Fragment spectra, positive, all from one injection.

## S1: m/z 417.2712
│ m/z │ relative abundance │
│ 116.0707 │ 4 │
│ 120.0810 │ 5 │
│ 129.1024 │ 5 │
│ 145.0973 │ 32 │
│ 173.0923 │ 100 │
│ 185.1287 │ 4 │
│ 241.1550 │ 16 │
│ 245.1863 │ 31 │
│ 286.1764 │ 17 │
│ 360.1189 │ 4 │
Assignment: Assigned ions: 286.1764 C13H24N3O4+, 245.1863 C12H25N2O3+, 241.1550 C12H21N2O3+, 173.0923 C7H13N2O3+, 145.0973 C6H13N2O2+, 120.0810 C8H10N+. Best ion formula, uncertain: C19H37N4O6+. Retention time: 183 s.

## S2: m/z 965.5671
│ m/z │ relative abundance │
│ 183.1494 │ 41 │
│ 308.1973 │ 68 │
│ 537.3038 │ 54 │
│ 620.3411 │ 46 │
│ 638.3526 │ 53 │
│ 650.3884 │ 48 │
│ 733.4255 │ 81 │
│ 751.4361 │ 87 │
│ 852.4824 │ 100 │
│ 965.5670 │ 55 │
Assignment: Fragments: 308.1973 C16H26N3O3+, 183.1494 C10H19N2O+. Likely formula C45H76N10O13 ([M+H]+, ion C45H77N10O13+). Likely class: Polypeptides. Retention time: 184 s.
Ranked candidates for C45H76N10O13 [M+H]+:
  CCC(C)C(N)C(=O)N1CCCC1C(=O)N1CCCC1C(=O)NC(CC(C)C)C(=O)NC(C(=O)NC(CCC(N)=O)C(=O)NC(C(=O)N1CCCC1C(=O)NC(C(=O)O)C(C)C)C(C)O)C(C)O (0.51)
  other (0.49)

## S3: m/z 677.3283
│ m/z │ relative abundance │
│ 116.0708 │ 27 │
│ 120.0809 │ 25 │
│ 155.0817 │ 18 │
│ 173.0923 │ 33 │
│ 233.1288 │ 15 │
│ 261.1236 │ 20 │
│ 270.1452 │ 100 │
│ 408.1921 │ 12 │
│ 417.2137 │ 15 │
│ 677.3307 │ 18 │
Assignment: Fragment formulas: 270.1452 C12H20N3O4+, 173.0923 C7H13N2O3+, 120.0809 C8H10N+, 116.0708 C5H10NO2+. [M+H]+ of C35H44N6O8; probably NC(Cc1ccc(O)cc1)C(=O)N1CCCC1C(=O)NC(Cc1ccccc1)C(=O)N1CCCC1C(=O)NCC(=O)N1CCCC1C(=O)O or a near isomer. Retention time: 187 s.
Ranked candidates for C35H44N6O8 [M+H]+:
  NC(Cc1ccc(O)cc1)C(=O)N1CCCC1C(=O)NC(Cc1ccccc1)C(=O)N1CCCC1C(=O)NCC(=O)N1CCCC1C(=O)O (0.72)
  other (0.28)

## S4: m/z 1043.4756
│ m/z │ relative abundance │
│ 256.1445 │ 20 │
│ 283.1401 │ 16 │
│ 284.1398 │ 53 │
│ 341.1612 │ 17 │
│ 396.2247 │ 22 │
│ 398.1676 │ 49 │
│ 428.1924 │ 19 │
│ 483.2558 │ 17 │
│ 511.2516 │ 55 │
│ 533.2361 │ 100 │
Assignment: Not annotated. Retention time: 190 s.

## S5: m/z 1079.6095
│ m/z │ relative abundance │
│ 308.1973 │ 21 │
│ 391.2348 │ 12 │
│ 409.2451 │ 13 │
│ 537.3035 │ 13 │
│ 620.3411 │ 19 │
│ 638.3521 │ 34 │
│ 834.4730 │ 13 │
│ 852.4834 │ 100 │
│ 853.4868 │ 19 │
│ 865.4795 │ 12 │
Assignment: [M+H]+ of C49H82N12O15; a weak lead is CCC(C)C(NC(=O)C(N)CC(N)=O)C(=O)N1CCCC1C(=O)N1CCCC1C(=O)NC(CC(C)C)C(=O)NC(C(=O)NC(CCC(N)=O)C(=O)NC(C(=O)N1CCCC1C(=O)NC(C(=O)O)C(C)C)C(C)O)C(C)O or something close to it. Likely class: Polypeptides. Retention time: 191 s.
Ranked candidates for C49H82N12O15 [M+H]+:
  CCC(C)C(NC(=O)C(N)CC(N)=O)C(=O)N1CCCC1C(=O)N1CCCC1C(=O)NC(CC(C)C)C(=O)NC(C(=O)NC(CCC(N)=O)C(=O)NC(C(=O)N1CCCC1C(=O)NC(C(=O)O)C(C)C)C(C)O)C(C)O (0.23)
  other (0.77)

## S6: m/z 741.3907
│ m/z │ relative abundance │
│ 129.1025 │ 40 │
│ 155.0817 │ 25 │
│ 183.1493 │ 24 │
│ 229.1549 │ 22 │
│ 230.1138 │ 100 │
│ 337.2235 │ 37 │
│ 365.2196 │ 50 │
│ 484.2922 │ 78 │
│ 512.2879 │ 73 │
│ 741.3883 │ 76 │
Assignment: Peaks explained: 229.1549 C11H21N2O3+, 183.1493 C10H19N2O+, 155.0817 C7H11N2O2+, 129.1025 C6H13N2O+. [M+H]+ of C36H52N8O9; a weak lead is CCC(C)C(NC(=O)C1CCCN1C(=O)CNC(=O)C1CCCN1C(=O)C(N)Cc1ccccc1)C(=O)N1CCCC1C(=O)NC(CC(N)=O)C(=O)O or something close to it. Retention time: 191 s.
Ranked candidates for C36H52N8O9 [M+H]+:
  CCC(C)C(NC(=O)C1CCCN1C(=O)CNC(=O)C1CCCN1C(=O)C(N)Cc1ccccc1)C(=O)N1CCCC1C(=O)NC(CC(N)=O)C(=O)O (0.51)
  CC(C)CC(NC(=O)C1CCCN1C(=O)CNC(=O)C1CCCN1C(=O)C(N)Cc1ccccc1)C(=O)N1CCCC1C(=O)NC(CC(N)=O)C(=O)O (in silico) (0.03)
  other (0.46)

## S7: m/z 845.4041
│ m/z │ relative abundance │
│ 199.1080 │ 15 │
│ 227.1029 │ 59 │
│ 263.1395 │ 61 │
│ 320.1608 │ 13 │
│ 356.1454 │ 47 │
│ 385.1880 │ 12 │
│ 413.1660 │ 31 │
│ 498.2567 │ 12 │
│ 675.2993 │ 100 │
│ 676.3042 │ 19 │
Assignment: Fragment formulas: 263.1395 C14H19N2O3+, 199.1080 C9H15N2O3+. Likely formula C39H56N8O13 ([M+H]+, ion C39H57N8O13+). Retention time: 193 s.

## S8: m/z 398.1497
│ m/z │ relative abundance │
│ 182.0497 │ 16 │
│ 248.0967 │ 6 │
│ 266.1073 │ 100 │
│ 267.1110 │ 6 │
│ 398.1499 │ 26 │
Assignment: Fragment formulas: 266.1073 C11H16N5OS+, 182.0497 C6H8N5S+. Likely 2-Methylthioribosyl-trans-zeatin, CSc1nc(NCC=C(C)CO)c2ncn(C3OC(CO)C(O)C3O)c2n1 (C16H23N5O5S, [M+H]+). Retention time: 195 s.
Ranked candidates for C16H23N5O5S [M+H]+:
  2-Methylthioribosyl-trans-zeatin, CSc1nc(NCC=C(C)CO)c2ncn(C3OC(CO)C(O)C3O)c2n1 (0.71)
  other (0.29)

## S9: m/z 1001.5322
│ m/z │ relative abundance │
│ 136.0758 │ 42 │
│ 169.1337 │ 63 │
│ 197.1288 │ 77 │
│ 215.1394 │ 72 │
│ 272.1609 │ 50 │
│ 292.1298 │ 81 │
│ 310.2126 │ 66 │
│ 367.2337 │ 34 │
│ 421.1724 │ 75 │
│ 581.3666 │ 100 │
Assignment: Fragment formulas: 310.2126 C16H28N3O3+, 215.1394 C10H19N2O3+, 197.1288 C10H17N2O2+, 169.1337 C9H17N2O+, 136.0758 C8H10NO+. [M+H]+ of C47H72N10O14; a weak lead is CC(C)CC(NC(=O)C(NC(=O)C1CCCN1C(=O)C(CCC(=O)O)NC(=O)C(CCC(N)=O)NC(=O)C(N)Cc1ccc(O)cc1)C(C)C)C(=O)NCC(=O)N1CCCC1C(=O)NC(C(=O)O)C(C)C or something close to it. Retention time: 196 s.
Ranked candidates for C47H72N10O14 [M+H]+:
  CC(C)CC(NC(=O)C(NC(=O)C1CCCN1C(=O)C(CCC(=O)O)NC(=O)C(CCC(N)=O)NC(=O)C(N)Cc1ccc(O)cc1)C(C)C)C(=O)NCC(=O)N1CCCC1C(=O)NC(C(=O)O)C(C)C (0.37)
  other (0.63)

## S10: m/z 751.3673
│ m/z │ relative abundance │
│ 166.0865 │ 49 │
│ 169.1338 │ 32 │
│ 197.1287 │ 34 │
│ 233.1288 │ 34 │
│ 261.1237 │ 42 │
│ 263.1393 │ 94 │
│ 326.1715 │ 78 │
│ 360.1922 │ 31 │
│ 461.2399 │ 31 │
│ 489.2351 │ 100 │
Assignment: Main product ions: 489.2351 C24H33N4O7+, 263.1393 C14H19N2O3+. [M+H]+ of C38H50N6O10; probably CC(C)C(NC(=O)C1CCCN1C(=O)C(N)Cc1ccc(O)cc1)C(=O)NC(CCC(=O)O)C(=O)N1CCCC1C(=O)NC(Cc1ccccc1)C(=O)O or a near isomer. Likely class: Carboxylic acids and derivatives. Retention time: 196 s.
Ranked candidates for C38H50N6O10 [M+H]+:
  CC(C)C(NC(=O)C1CCCN1C(=O)C(N)Cc1ccc(O)cc1)C(=O)NC(CCC(=O)O)C(=O)N1CCCC1C(=O)NC(Cc1ccccc1)C(=O)O (0.79)
  other (0.21)

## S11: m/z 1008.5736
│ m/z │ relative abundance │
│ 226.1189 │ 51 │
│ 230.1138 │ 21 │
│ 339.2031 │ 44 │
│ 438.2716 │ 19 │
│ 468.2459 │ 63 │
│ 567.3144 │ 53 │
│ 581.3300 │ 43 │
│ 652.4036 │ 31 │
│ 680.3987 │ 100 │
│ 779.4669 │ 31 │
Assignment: [M+H]+ of C46H77N11O14; a weak lead is CCC(C)C(NC(=O)C(CCC(=O)O)NC(=O)C(CC(C)C)NC(=O)C(CCC(N)=O)NC(=O)C1CCCN1C(=O)C(N)C(C)C)C(=O)NC(C(=O)N1CCCC1C(=O)NC(CC(N)=O)C(=O)O)C(C)C or something close to it. Retention time: 198 s.
Ranked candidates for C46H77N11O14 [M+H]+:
  CCC(C)C(NC(=O)C(CCC(=O)O)NC(=O)C(CC(C)C)NC(=O)C(CCC(N)=O)NC(=O)C1CCCN1C(=O)C(N)C(C)C)C(=O)NC(C(=O)N1CCCC1C(=O)NC(CC(N)=O)C(=O)O)C(C)C (0.26)
  other (0.74)

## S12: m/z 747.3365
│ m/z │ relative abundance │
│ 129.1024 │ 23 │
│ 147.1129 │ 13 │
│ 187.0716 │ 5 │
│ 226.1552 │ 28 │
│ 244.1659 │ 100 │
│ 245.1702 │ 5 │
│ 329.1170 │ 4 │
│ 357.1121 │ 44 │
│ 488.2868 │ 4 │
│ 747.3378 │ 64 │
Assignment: By mass alone: 147.1129 C6H15N2O2+, 129.1024 C6H13N2O+. Retention time: 207 s.

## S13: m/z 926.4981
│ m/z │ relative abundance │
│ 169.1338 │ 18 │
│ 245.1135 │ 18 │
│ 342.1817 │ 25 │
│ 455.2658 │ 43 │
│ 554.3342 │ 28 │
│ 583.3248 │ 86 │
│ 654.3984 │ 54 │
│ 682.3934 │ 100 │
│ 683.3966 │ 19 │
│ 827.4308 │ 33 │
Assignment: Fragment formulas: 827.4308 C40H59N8O11+, 342.1817 C19H24N3O3+. [M+H]+ of C45H67N9O12; a weak lead is CCC(C)C(NC(=O)C(Cc1ccccc1)NC(=O)C1CCCN1C(=O)C1CCCN1C(=O)C(N)C(C)C)C(=O)NC(CCC(N)=O)C(=O)N1CCCC1C(=O)NC(CCC(=O)O)C(=O)O or something close to it. Retention time: 208 s.

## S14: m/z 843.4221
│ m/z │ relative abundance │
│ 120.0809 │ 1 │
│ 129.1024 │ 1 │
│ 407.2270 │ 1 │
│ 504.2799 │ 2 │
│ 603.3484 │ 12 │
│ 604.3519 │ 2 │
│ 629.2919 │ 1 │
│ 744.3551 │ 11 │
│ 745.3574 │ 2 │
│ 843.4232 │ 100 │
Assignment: Likely formula C38H60N8O12 ([M+Na]+, ion C38H60N8NaO12+). Another ion of the same compound would help confirm this. Retention time: 209 s.

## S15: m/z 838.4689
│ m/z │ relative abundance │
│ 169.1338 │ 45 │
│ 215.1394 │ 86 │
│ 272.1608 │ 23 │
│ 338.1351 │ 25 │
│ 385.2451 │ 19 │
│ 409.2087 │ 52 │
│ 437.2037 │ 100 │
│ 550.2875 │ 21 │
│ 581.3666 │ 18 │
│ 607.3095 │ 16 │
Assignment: By mass alone: 169.1338 C9H17N2O+. Retention time: 209 s.

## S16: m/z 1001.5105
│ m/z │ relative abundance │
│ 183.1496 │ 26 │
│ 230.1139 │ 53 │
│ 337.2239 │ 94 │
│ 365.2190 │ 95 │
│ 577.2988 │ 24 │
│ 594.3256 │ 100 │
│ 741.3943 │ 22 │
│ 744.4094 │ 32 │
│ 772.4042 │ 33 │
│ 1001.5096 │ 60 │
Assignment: [M+H]+ of C50H68N10O12; a weak lead is CCC(C)C(NC(=O)C1CCCN1C(=O)CNC(=O)C1CCCN1C(=O)C(Cc1ccccc1)NC(=O)C1CCCN1C(=O)C(N)Cc1ccc(O)cc1)C(=O)N1CCCC1C(=O)NC(CC(N)=O)C(=O)O or something close to it. Retention time: 209 s.
Ranked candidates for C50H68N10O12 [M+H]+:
  CCC(C)C(NC(=O)C1CCCN1C(=O)CNC(=O)C1CCCN1C(=O)C(Cc1ccccc1)NC(=O)C1CCCN1C(=O)C(N)Cc1ccc(O)cc1)C(=O)N1CCCC1C(=O)NC(CC(N)=O)C(=O)O (0.38)
  other (0.62)

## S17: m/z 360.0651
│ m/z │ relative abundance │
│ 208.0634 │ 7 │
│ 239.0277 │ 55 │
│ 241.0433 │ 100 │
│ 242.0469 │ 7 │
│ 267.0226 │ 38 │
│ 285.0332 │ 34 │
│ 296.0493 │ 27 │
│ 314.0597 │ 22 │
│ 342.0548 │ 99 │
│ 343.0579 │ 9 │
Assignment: Assigned ions: 342.0548 C16H12N3O4S+, 241.0433 C13H9N2OS+, 239.0277 C13H7N2OS+. Likely Indolokine A8, O=C(O)CNC(=O)C1=NC(C(=O)O)=C(c2c[nH]c3ccccc23)SC1 (C16H13N3O5S, [M+H]+). Retention time: 211 s.
Ranked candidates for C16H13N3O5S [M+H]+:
  Indolokine A8, O=C(O)CNC(=O)C1=NC(C(=O)O)=C(c2c[nH]c3ccccc23)SC1 (0.74)
  other (0.26)

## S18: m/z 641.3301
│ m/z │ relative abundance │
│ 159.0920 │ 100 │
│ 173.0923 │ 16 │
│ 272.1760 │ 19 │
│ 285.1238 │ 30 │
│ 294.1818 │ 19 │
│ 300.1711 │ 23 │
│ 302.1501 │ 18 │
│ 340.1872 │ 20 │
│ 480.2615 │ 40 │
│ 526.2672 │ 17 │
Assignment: By mass alone: 159.0920 C10H11N2+. Retention time: 212 s.

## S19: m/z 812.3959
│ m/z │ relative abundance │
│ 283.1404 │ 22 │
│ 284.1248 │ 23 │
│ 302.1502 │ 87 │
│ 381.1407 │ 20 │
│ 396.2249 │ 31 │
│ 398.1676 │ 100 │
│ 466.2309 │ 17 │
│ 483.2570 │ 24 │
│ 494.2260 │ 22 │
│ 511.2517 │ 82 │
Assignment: Likely formula C38H53N9O11 ([M+H]+, ion C38H54N9O11+). Retention time: 212 s.

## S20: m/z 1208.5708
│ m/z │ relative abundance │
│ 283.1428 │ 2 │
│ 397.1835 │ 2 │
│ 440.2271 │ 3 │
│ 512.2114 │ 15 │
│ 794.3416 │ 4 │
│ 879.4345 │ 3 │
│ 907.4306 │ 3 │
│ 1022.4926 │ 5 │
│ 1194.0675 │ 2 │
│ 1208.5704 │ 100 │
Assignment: Best ion formula, uncertain: C54H86N11O16S2+. Another ion of the same compound would help confirm this. Retention time: 213 s.

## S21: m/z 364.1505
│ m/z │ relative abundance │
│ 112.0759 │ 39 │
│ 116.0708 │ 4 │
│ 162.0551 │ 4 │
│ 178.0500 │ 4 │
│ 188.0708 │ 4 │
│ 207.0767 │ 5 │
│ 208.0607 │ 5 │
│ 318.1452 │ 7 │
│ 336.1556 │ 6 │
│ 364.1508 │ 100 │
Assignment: Fragments: 318.1452 C16H20N3O4+, 112.0759 C6H10NO+. [M+H]+ of C17H21N3O6; best candidate, uncertain: Transvalencin Z, O=CNCCCCC(NC(=O)C1COC(c2ccccc2O)=N1)C(=O)O. Retention time: 217 s.
Ranked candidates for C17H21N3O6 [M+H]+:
  Transvalencin Z, O=CNCCCCC(NC(=O)C1COC(c2ccccc2O)=N1)C(=O)O (0.69)
  other (0.31)

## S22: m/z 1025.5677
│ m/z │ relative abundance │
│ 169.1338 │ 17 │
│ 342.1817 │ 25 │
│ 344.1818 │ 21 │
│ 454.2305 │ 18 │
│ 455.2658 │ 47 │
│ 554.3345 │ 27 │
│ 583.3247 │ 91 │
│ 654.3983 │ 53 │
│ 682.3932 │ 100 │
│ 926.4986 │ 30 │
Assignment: Main product ions: 926.4986 C45H68N9O12+, 342.1817 C19H24N3O3+, 169.1338 C9H17N2O+. Best ion formula, uncertain: C50H77N10O13+. Retention time: 229 s.

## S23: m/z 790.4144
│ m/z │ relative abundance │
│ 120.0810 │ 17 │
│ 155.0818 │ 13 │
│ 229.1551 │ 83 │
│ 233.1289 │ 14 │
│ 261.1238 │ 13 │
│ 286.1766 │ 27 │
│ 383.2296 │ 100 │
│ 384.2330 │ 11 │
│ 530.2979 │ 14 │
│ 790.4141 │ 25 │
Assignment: [M+H]+ of C41H55N7O9; probably CCC(C)C(NC(=O)C1CCCN1C(=O)CNC(=O)C1CCCN1C(=O)C(Cc1ccccc1)NC(=O)C1CCCN1C(=O)C(N)Cc1ccc(O)cc1)C(=O)O or a near isomer. Retention time: 232 s.
Ranked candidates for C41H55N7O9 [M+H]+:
  CCC(C)C(NC(=O)C1CCCN1C(=O)CNC(=O)C1CCCN1C(=O)C(Cc1ccccc1)NC(=O)C1CCCN1C(=O)C(N)Cc1ccc(O)cc1)C(=O)O (0.71)
  other (0.29)

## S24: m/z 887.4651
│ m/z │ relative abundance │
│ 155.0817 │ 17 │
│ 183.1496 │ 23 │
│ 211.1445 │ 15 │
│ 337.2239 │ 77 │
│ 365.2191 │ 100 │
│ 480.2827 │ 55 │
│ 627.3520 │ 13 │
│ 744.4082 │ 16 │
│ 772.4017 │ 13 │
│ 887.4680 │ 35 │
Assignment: Assigned ions: 211.1445 C11H19N2O2+, 183.1496 C10H19N2O+, 155.0817 C7H11N2O2+. Likely formula C46H62N8O10 ([M+H]+, ion C46H63N8O10+). Likely class: Carboxylic acids and derivatives. Retention time: 240 s.
Ranked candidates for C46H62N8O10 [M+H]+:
  CCC(C)C(NC(=O)C1CCCN1C(=O)CNC(=O)C1CCCN1C(=O)C(Cc1ccccc1)NC(=O)C1CCCN1C(=O)C(N)Cc1ccc(O)cc1)C(=O)N1CCCC1C(=O)O (0.30)
  CC(C)CC(NC(=O)C1CCCN1C(=O)CNC(=O)C1CCCN1C(=O)C(Cc1ccccc1)NC(=O)C1CCCN1C(=O)C(N)Cc1ccc(O)cc1)C(=O)N1CCCC1C(=O)O (in silico) (0.03)
  other (0.67)

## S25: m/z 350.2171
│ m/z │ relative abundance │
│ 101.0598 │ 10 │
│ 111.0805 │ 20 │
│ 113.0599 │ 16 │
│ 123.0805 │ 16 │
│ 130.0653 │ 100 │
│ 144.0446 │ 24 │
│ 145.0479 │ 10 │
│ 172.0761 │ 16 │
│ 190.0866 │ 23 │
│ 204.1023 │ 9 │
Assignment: Formula candidates: C16H32NO7+ (score 0.58, explains 84%). The first would be C16H28O7 as [M+NH4]+. If C16H32NO7+: peaks explained: 190.0866 C11H12NO2+, 172.0761 C11H10NO+, 113.0599 C6H9O2+, 111.0805 C7H11O+. Retention time: 277 s.

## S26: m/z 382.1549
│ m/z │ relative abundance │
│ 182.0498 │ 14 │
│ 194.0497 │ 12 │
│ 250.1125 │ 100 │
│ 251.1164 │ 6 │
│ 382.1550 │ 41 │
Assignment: Fragments: 250.1125 C11H16N5S+, 194.0497 C7H8N5S+, 182.0498 C6H8N5S+. Likely CSc1nc(NCC=C(C)C)c2ncn(C3OC(CO)C(O)C3O)c2n1 (C16H23N5O4S, [M+H]+). Likely class: Purine nucleosides. Retention time: 283 s.
Ranked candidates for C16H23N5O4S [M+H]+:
  CSc1nc(NCC=C(C)C)c2ncn(C3OC(CO)C(O)C3O)c2n1 (0.74)
  other (0.26)

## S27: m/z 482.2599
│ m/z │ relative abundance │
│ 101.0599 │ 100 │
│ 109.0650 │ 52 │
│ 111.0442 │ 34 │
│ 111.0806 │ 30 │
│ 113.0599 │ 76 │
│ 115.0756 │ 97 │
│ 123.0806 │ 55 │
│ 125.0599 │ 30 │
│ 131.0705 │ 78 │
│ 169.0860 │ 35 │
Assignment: Formula candidates: C21H40NO11+ (score 0.87, explains 93%). If C21H40NO11+: peaks explained: 131.0705 C6H11O3+, 115.0756 C6H11O2+, 113.0599 C6H9O2+, 101.0599 C5H9O2+. Retention time: 293 s.

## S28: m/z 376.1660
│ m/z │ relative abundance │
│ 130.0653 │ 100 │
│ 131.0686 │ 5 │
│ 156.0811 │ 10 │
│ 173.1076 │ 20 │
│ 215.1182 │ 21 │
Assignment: Assigned ions: 215.1182 C13H15N2O+, 173.1076 C11H13N2+, 156.0811 C11H10N+, 130.0653 C9H8N+. Likely formula C22H21N3O3 ([M+H]+, ion C22H22N3O3+). Retention time: 295 s.
Ranked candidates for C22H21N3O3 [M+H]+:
  O=C(Cc1c[nH]c2ccccc12)NC(CCc1c[nH]c2ccccc12)C(=O)O (0.25)
  other (0.75)

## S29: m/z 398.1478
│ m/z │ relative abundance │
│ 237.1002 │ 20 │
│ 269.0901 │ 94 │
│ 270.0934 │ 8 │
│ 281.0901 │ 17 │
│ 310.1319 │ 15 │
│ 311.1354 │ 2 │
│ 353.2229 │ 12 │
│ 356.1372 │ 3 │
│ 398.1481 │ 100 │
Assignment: Likely formula C22H21N3O3 ([M+Na]+, ion C22H21N3NaO3+). Another ion of the same compound would help confirm this. Retention time: 296 s.

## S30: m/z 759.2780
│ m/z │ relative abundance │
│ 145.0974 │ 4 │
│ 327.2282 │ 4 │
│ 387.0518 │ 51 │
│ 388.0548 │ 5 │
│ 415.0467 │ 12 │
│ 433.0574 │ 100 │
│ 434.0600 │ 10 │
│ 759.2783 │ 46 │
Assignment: Formula candidates: C28H47N4O20+ (score 0.68, explains 100%). The first would be C28H46N4O20 as [M+H]+. Retention time: 311 s.

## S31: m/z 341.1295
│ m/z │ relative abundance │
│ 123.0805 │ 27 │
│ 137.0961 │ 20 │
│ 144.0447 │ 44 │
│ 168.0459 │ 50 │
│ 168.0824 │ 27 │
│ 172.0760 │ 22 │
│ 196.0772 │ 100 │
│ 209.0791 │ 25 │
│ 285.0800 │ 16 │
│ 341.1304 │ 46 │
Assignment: By mass alone: 137.0961 C9H13O+. Retention time: 348 s.

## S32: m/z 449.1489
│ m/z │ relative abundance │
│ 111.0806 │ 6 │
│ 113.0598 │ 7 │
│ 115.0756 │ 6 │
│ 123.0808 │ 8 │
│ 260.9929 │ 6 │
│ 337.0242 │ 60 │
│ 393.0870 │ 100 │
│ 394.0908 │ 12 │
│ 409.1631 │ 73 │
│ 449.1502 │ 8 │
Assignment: Precursor loses C4H8 to 393.0870. By mass alone: 123.0808 C8H11O+, 115.0756 C6H11O2+, 113.0598 C6H9O2+, 111.0806 C7H11O+. Retention time: 348 s.

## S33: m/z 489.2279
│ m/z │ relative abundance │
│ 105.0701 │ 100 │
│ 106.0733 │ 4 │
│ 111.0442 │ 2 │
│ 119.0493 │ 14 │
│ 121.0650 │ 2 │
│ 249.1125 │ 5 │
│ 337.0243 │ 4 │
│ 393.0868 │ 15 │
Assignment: Formula candidates: C18H37N2O13+ (score 0.09, explains 83%). By mass alone: 105.0701 C8H9+. Retention time: 351 s.

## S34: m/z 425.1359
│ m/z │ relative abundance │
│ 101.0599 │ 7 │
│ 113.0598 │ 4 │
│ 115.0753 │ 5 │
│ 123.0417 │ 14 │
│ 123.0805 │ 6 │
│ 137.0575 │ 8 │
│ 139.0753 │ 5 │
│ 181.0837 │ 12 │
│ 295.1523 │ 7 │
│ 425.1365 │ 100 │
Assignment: Ion formula C22H26KO6+; adduct and structure open. Another ion of the same compound would help confirm this. Retention time: 353 s.

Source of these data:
Organism or sample type: Streptomyces sp.
Mass spectrometer: Q Exactive
Study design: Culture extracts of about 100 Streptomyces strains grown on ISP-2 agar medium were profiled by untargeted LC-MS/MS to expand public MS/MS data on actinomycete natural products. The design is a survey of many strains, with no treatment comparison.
Sample metadata: medium: ISP-2 agar; time: 14 days; extract: methanol; material: culture extract; method: C18 reversed phase, positive mode DDA, Q Exactive
Study: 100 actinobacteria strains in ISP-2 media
